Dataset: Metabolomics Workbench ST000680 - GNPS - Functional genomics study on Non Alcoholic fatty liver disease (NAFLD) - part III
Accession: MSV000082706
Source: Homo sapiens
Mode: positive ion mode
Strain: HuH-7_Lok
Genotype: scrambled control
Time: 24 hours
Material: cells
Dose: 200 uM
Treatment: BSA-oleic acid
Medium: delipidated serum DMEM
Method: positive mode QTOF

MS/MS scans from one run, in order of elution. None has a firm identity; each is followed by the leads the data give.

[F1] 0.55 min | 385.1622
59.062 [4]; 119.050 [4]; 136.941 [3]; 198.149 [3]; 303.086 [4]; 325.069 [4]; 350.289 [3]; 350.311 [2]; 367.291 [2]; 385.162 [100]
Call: Not annotated.

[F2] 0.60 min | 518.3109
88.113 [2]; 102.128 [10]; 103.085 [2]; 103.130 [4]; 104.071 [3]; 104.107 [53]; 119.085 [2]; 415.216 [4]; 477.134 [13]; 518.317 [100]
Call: Ranked ion formulas (unconfirmed): C29H44NO7+ (50% of fragment height). Small ions: 104.107 C5H14NO+, 104.071 C4H10NO2+, 102.128 C6H16N+.

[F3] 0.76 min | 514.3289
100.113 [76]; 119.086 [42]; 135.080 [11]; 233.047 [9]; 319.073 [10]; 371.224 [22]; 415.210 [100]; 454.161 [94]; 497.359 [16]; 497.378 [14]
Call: Small ions: 100.113 C6H14N+.

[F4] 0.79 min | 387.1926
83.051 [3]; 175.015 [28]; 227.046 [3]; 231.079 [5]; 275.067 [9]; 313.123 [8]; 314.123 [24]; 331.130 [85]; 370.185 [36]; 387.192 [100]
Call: Ion formula probably C21H27N2O5+. This scan alone may not settle the call. Estimated probability 0.57.
Assigned peaks: m/z 275.067 C13H11N2O5+; m/z 331.130 C17H19N2O5+ loss of C4H8; m/z 387.192 precursor

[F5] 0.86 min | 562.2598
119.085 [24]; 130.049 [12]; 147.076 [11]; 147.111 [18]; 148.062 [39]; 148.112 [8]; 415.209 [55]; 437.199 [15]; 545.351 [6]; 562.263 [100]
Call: Small ions: 147.076 C5H11N2O3+, 130.049 C5H8NO3+, 119.085 C9H11+.

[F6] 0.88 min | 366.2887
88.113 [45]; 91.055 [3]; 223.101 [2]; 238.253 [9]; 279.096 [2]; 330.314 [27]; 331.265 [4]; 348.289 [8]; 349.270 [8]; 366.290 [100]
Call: Mass differences fit HCl to 330.314. Small ions: 88.113 C5H14N+.

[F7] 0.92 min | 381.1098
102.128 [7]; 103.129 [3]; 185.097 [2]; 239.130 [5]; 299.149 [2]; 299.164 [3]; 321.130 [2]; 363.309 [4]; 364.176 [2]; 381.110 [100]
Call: Small ions: 102.128 C6H16N+.

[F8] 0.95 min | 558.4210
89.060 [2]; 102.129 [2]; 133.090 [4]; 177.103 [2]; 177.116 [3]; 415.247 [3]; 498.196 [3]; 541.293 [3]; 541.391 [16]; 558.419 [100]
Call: Small ions: 89.060 C4H9O2+.
